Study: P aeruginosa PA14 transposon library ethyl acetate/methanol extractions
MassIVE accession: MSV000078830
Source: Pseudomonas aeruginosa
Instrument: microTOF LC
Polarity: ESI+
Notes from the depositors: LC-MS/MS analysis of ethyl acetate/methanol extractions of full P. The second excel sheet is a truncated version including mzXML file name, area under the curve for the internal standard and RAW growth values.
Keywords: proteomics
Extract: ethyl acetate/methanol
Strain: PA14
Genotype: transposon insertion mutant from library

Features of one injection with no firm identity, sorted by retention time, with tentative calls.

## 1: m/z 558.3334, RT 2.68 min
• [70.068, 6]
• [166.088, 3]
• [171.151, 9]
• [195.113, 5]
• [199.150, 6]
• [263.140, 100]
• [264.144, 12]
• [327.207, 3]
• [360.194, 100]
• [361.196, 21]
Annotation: [M+H]+ of C29H43N5O6; probably CC(C)C(N)C(=O)NC(C(=O)N1CCCC1C(=O)N1CCCC1C(=O)NC(Cc1ccccc1)C(=O)O)C(C)C or a near isomer. Class: Polypeptides. Estimated probability 0.78.
Structure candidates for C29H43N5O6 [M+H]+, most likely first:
CC(C)C(N)C(=O)NC(C(=O)N1CCCC1C(=O)N1CCCC1C(=O)NC(Cc1ccccc1)C(=O)O)C(C)C (78%)
something else (22%)
Fragment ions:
m/z 171.151 C9H19N2O+
m/z 195.113 C10H15N2O2+
m/z 199.150 C15H19+
m/z 360.194 C19H26N3O4+

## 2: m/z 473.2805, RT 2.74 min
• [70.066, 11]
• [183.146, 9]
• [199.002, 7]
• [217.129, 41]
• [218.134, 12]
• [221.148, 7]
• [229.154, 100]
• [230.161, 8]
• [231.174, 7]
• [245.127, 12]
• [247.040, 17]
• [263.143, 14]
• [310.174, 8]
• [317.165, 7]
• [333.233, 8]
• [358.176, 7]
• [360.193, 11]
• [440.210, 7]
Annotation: Likely formula C25H36N4O5 ([M+H]+, ion C25H37N4O5+). Class: Polypeptides. This scan alone may not settle the call. Estimated probability 0.93.
Structure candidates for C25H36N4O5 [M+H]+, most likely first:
CCC(C)C(NC(=O)C1CCCN1C(=O)C(Cc1ccccc1)NC(=O)C1CCCN1)C(=O)O (in silico) (17%)
CC(C)CC(NC(=O)C1CCCN1C(=O)C(Cc1ccccc1)NC(=O)C1CCCN1)C(=O)O (in silico) (3%)
something else (80%)
Fragment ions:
m/z 70.066 C4H8N+
m/z 217.129 C8H17N4O3+
m/z 221.148 C9H21N2O4+
m/z 229.154 C11H21N2O3+
m/z 231.174 C16H23O+
m/z 245.127 C14H17N2O2+
m/z 263.143 C19H19O+
m/z 310.174 C15H24N3O4+
m/z 333.233 C23H29N2+

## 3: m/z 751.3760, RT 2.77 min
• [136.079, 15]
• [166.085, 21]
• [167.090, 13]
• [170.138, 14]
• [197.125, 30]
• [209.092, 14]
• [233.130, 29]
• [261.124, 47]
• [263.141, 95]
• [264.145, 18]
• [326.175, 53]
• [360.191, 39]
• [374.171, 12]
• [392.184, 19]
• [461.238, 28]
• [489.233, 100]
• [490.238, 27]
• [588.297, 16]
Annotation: [M+H]+ of C38H50N6O10; probably CC(C)C(NC(=O)C1CCCN1C(=O)C(N)Cc1ccc(O)cc1)C(=O)NC(CCC(=O)O)C(=O)N1CCCC1C(=O)NC(Cc1ccccc1)C(=O)O or a near isomer. Class: Carboxylic acids and derivatives. Estimated probability 0.74.
Structure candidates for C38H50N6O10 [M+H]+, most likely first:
CC(C)C(NC(=O)C1CCCN1C(=O)C(N)Cc1ccc(O)cc1)C(=O)NC(CCC(=O)O)C(=O)N1CCCC1C(=O)NC(Cc1ccccc1)C(=O)O (74%)
something else (26%)
Fragment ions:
m/z 197.125 C5H17N4O4+
m/z 209.092 C10H13N2O3+
m/z 261.124 C14H17N2O3+

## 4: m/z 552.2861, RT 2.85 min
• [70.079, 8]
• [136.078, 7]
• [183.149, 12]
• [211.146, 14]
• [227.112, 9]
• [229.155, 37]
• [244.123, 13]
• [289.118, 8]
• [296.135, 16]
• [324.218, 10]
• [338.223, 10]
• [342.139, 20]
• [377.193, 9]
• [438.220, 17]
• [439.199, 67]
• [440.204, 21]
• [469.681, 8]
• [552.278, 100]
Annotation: Likely formula C27H39N5O6 ([M+Na]+, ion C27H39N5NaO6+). This scan alone may not settle the call. Estimated probability 0.77.
Structure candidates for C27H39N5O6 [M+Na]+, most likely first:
CC(C)CC(NC(=O)C1CCCN1C(=O)C(Cc1ccccc1)NC(=O)C1CCCN1C(=O)CN)C(=O)O (4%)
CCC(C)C(NC(=O)C1CCCN1C(=O)C(Cc1ccccc1)NC(=O)C1CCCN1C(=O)CN)C(=O)O (4%)
CCC(C)C(NC(=O)C1CCCN1C(=O)C(Cc1ccccc1)NC(=O)CNC(=O)C1CCCN1)C(=O)O (in silico) (4%)
something else (88%)
Fragment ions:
m/z 244.123 C5H18N5O6+
m/z 438.220 C24H33NNaO5+
m/z 552.278 C27H39N5NaO6+ (precursor)

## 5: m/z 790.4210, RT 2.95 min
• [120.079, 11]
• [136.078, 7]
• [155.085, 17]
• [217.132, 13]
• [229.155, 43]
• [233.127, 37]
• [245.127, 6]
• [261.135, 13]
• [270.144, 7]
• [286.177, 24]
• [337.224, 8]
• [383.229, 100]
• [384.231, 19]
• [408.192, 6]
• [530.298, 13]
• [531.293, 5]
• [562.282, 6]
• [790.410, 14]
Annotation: Tentatively CCC(C)C(NC(=O)C1CCCN1C(=O)CNC(=O)C1CCCN1C(=O)C(Cc1ccccc1)NC(=O)C1CCCN1C(=O)C(N)Cc1ccc(O)cc1)C(=O)O or a related isomer (C41H55N7O9, [M+H]+). Estimated probability 0.67.
Structure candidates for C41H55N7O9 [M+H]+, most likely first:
CCC(C)C(NC(=O)C1CCCN1C(=O)CNC(=O)C1CCCN1C(=O)C(Cc1ccccc1)NC(=O)C1CCCN1C(=O)C(N)Cc1ccc(O)cc1)C(=O)O (67%)
something else (33%)
Fragment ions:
m/z 120.079 C8H10N+
m/z 155.085 C12H11+
m/z 229.155 C11H21N2O3+
m/z 790.410 C41H56N7O9+ (precursor)

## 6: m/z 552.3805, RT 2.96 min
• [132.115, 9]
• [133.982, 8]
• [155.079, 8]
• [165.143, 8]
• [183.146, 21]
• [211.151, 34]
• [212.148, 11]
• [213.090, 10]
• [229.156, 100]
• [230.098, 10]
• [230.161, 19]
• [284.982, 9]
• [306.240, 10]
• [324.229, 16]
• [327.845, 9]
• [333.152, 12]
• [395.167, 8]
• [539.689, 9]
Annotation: Likely formula C28H49N5O6 ([M+H]+, ion C28H50N5O6+). Class: Carboxylic acids and derivatives. This scan alone may not settle the call. Estimated probability 0.85.
Structure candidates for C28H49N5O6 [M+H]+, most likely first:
CCC(C)C(N)C(=O)N1CCCC1C(=O)NC(C(=O)N1CCCC1C(=O)NC(C(=O)O)C(C)CC)C(C)CC (in silico) (13%)
CC(C)CC(N)C(=O)N1CCCC1C(=O)NC(CC(C)C)C(=O)N1CCCC1C(=O)NC(CC(C)C)C(=O)O (4%)
something else (83%)
Fragment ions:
m/z 212.148 C9H18N5O+
m/z 213.090 C14H13O2+
m/z 230.098 C17H12N+
m/z 324.229 C17H30N3O3+

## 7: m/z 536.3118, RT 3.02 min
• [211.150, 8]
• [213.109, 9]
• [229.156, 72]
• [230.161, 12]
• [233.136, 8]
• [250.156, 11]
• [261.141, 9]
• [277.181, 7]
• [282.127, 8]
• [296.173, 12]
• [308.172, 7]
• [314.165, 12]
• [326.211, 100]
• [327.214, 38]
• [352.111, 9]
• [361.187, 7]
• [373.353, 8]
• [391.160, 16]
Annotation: Likely formula C26H41N5O7 ([M+H]+, ion C26H42N5O7+). This scan alone may not settle the call. Estimated probability 0.80.
Structure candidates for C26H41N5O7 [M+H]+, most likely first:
CCC(C)C(NC(=O)C1CCCN1C(=O)C1CCCN1C(=O)C(NC(=O)C1CCC(=O)N1)C(C)C)C(=O)O (in silico) (7%)
CC(C)CC(NC(=O)C1CCCN1C(=O)C1CCCN1C(=O)C(NC(=O)C1CCC(=O)N1)C(C)C)C(=O)O (in silico) (5%)
something else (88%)
Fragment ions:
m/z 211.150 C16H19+
m/z 213.109 C6H17N2O6+
m/z 229.156 C11H21N2O3+
m/z 233.136 C11H21O5+
m/z 250.156 C13H20N3O2+
m/z 277.181 C17H25O3+
m/z 352.111 C15H18N3O7+
m/z 391.160 C18H23N4O6+

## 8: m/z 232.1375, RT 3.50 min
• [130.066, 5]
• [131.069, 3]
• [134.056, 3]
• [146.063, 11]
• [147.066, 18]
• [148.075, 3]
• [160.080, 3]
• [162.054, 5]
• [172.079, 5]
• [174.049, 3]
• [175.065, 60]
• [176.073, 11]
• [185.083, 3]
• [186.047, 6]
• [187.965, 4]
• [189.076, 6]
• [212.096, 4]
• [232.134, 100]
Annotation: Reads as calcium adduct ion (CaC13H22N+). This scan alone may not settle the call. Estimated probability 0.60.

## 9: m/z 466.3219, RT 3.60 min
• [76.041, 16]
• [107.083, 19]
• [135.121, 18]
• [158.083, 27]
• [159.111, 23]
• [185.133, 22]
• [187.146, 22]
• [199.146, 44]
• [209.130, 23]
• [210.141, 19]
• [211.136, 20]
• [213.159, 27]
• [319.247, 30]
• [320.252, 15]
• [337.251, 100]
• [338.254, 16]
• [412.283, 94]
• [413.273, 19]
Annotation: Best ion formula, uncertain: C26H44NO6+. Estimated probability 0.58.
Fragment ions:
m/z 158.083 C7H12NO3+
m/z 185.133 C14H17+
m/z 187.146 C14H19+
m/z 319.247 C17H35O5+
m/z 337.251 C24H33O+
m/z 412.283 C26H38NO3+ (3 H2O lost)
m/z 413.273 C26H37O4+ (2 H2O + NH3 lost)

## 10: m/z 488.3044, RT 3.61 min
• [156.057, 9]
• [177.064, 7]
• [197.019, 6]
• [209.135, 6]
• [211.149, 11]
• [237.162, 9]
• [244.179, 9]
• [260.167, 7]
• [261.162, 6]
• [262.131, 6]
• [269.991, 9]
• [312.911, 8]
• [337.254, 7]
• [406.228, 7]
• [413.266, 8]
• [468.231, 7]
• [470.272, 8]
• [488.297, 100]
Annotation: Tentatively glycocholic acid, CC(CCC(=O)NCC(=O)O)C1CCC2C3C(O)CC4CC(O)CCC4(C)C3CC(O)C12C or a related isomer (C26H43NO6, [M+Na]+). Class: Steroids and steroid derivatives. This scan alone may not settle the call. Estimated probability 0.53.
Fragment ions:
m/z 211.149 C16H19+
m/z 260.167 C16H22NO2+
m/z 262.131 C11H20NO6+
m/z 413.266 C24H38NaO4+ (C2H5NO2 lost)
m/z 488.297 C26H43NNaO6+ (precursor)

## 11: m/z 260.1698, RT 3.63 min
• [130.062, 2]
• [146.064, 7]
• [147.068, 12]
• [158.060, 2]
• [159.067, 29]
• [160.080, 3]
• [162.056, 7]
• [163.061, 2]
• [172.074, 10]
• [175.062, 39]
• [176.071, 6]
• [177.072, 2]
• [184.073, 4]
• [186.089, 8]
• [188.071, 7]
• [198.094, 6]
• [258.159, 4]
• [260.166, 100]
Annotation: Reads as calcium adduct ion (CaC15H26N+). Estimated probability 0.70.

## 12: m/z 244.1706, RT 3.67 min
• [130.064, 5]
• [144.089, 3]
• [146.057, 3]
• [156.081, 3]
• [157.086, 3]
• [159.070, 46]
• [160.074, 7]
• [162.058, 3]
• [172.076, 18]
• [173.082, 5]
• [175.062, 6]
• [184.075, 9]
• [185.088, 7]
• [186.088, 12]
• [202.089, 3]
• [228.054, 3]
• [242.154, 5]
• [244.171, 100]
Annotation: Likely formula C16H21NO ([M+H]+, ion C16H22NO+). Estimated probability 0.88.
Fragment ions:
m/z 130.064 C9H8N+
m/z 156.081 C11H10N+ (C5H12O lost)
m/z 172.076 C11H10NO+ (C5H12 lost)
m/z 244.171 C16H22NO+ (precursor)

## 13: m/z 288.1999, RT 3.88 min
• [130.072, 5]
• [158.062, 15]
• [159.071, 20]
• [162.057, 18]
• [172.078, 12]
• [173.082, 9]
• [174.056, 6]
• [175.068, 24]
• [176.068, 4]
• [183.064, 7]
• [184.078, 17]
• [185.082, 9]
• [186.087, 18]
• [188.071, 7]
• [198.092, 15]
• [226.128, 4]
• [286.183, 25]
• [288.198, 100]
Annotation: Composition C18H26NO2+; not identified further.

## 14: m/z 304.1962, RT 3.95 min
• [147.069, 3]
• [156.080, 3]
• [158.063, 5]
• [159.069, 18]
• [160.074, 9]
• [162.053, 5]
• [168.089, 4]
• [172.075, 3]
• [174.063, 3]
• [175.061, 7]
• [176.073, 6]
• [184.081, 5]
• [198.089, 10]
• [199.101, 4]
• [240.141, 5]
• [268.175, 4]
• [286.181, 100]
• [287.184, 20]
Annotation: Reads as calcium adduct ion (CaC17H30NO+). Estimated probability 0.57.

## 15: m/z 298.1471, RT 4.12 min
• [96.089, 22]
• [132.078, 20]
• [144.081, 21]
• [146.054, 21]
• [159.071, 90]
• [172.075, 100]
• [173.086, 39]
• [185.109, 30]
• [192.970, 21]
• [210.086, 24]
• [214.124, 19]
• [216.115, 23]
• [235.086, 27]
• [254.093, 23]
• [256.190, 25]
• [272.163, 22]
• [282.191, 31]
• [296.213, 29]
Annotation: Best ion formula, uncertain: C18H20NO3+. This scan alone may not settle the call.

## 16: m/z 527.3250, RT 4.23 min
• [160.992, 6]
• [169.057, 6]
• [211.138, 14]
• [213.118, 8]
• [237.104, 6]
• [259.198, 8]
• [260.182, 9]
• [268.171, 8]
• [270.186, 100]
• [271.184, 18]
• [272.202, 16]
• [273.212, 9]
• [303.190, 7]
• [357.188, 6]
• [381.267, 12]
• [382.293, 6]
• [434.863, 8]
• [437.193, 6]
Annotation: Best ion formula, uncertain: C26H48NaO9+. Much of the strong signal is not assigned to this ion.

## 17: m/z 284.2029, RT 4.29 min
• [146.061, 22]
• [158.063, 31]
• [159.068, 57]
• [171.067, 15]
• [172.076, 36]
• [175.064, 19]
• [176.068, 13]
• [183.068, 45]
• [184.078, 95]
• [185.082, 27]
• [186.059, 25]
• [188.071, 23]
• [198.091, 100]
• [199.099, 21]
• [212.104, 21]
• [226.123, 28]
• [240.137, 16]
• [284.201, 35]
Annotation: Likely formula C19H25NO ([M+H]+, ion C19H26NO+). Estimated probability 0.76.
Fragment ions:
m/z 146.061 C9H8NO+
m/z 172.076 C11H10NO+
m/z 184.078 C12H10NO+
m/z 198.091 C13H12NO+ (C6H14 lost)
m/z 226.123 C15H16NO+ (C4H10 lost)
m/z 240.137 C16H18NO+ (C3H8 lost)
m/z 284.201 C19H26NO+ (precursor)

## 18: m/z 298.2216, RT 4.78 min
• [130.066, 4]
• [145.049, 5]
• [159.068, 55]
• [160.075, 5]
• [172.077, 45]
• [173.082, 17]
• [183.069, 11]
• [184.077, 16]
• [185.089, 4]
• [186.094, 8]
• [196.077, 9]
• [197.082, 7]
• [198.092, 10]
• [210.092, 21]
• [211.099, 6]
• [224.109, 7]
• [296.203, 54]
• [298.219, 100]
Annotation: Likely formula C20H27NO ([M+H]+, ion C20H28NO+). Estimated probability 0.71.
Fragment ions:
m/z 130.066 C9H8N+
m/z 172.077 C11H10NO+
m/z 184.077 C12H10NO+
m/z 198.092 C13H12NO+
m/z 298.219 C20H28NO+ (precursor)

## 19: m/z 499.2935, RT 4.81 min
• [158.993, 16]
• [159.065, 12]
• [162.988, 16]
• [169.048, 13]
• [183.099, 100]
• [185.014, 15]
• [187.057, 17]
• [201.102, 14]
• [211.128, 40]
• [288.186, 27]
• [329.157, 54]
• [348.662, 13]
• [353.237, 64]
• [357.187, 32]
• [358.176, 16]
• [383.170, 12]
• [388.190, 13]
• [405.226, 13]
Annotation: Tentatively CCCCCCCC(CC(=O)O)OC(=O)CC(CCCCC)OC1OC(C)C(O)C(O)C1O or a related isomer (C24H44O9, [M+Na]+). Class: Fatty Acyls. This scan alone may not settle the call. Estimated probability 0.51.
Structure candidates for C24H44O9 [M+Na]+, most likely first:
CCCCCCCC(CC(=O)O)OC(=O)CC(CCCCC)OC1OC(C)C(O)C(O)C1O (22%)
something else (78%)
Fragment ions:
m/z 158.993 C5H3O6+
m/z 159.065 C7H11O4+
m/z 162.988 C4H3O7+
m/z 187.057 C6H12NaO5+
m/z 211.128 C10H20NaO3+
m/z 383.170 C17H28NaO8+

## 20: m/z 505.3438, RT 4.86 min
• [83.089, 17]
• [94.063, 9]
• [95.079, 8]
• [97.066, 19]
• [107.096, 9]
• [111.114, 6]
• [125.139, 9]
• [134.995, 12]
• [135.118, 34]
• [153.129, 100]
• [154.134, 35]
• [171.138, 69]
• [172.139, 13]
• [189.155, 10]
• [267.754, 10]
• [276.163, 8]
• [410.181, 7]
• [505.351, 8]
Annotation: Likely formula C26H48O9 ([M+H]+, ion C26H49O9+). This scan alone may not settle the call. Estimated probability 0.71.
Structure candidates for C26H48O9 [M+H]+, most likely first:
Rha-C10-C10, CCCCCCCC(CC(=O)O)OC(=O)CC(CCCCCCC)OC1OC(C)C(O)C(O)C1O (24%)
something else (76%)
Fragment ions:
m/z 97.066 C6H9O+
m/z 135.118 C10H15+
m/z 171.138 C10H19O2+

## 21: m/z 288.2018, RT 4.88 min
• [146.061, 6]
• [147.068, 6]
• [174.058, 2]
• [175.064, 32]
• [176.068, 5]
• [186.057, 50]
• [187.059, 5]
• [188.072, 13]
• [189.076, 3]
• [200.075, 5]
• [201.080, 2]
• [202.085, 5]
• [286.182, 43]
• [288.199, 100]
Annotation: Reads as calcium adduct ion (CaC17H30N+). Estimated probability 0.56.

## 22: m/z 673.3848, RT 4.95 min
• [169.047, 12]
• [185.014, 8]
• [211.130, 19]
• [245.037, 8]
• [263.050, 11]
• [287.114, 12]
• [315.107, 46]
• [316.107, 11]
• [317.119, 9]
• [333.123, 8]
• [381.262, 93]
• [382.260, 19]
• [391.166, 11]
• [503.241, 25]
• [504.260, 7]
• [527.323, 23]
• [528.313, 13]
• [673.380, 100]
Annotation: Tentatively Rha-Rha-C10-C10, CCCCCCCC(CC(=O)O)OC(=O)CC(CCCCCCC)OC1OC(C)C(O)C(O)C1OC1OC(C)C(O)C(O)C1O or a related isomer (C32H58O13, [M+Na]+). Class: Fatty Acyls. Estimated probability 0.62.
Structure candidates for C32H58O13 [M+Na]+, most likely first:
Rha-Rha-C10-C10, CCCCCCCC(CC(=O)O)OC(=O)CC(CCCCCCC)OC1OC(C)C(O)C(O)C1OC1OC(C)C(O)C(O)C1O (62%)
CCCCCCCC(CC(=O)O)OC(=O)CC(CCCCCCC)OC1OC(C)C(O)C(OC2OC(C)C(O)C(O)C2O)C1O (6%)
CCCCCCCC(CC(=O)O)OC(=O)CC(CCCCCCC)OC1(OC2OC(C)C(O)C(O)C2O)COC(C)C(O)C1O (5%)
CCCCCC(C)C(CC(=O)O)OC(=O)CC(OC1OC(C)C(O)C(O)C1OC1OC(C)C(O)C(O)C1O)C(C)CCCCC (4%)
something else (23%)
Fragment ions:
m/z 169.047 C6H10NaO4+
m/z 211.130 C10H20NaO3+
m/z 287.114 C13H19O7+
m/z 503.241 C22H40NaO11+
m/z 673.380 C32H58NaO13+ (precursor)

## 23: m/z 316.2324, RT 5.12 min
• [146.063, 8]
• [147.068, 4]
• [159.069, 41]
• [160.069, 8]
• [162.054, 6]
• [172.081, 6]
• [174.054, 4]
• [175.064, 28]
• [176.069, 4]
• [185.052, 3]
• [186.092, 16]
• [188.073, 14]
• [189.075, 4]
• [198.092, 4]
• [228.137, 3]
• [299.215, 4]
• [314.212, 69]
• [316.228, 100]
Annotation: Likely formula C20H29NO2 ([M+H]+, ion C20H30NO2+).

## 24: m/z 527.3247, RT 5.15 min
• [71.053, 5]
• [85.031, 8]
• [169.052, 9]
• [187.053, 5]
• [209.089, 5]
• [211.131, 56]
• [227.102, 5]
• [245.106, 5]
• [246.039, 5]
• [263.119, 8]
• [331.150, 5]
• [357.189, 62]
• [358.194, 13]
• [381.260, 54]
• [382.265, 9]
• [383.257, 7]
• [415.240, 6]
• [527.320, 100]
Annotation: [M+Na]+ of C26H48O9; probably Rha-C10-C10, CCCCCCCC(CC(=O)O)OC(=O)CC(CCCCCCC)OC1OC(C)C(O)C(O)C1O or a near isomer. Class: Fatty Acyls. Estimated probability 0.77.
Structure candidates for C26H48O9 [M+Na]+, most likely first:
Rha-C10-C10, CCCCCCCC(CC(=O)O)OC(=O)CC(CCCCCCC)OC1OC(C)C(O)C(O)C1O (77%)
something else (23%)
Fragment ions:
m/z 381.260 C20H38NaO5+
m/z 527.320 C26H48NaO9+ (precursor)

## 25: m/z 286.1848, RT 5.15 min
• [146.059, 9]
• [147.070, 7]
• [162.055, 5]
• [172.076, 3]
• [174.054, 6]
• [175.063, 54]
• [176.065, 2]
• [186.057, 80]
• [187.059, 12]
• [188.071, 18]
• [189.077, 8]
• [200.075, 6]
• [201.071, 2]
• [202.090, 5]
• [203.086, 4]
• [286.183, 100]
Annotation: Reads as calcium adduct ion (CaC15H29NNa+). Estimated probability 0.79.
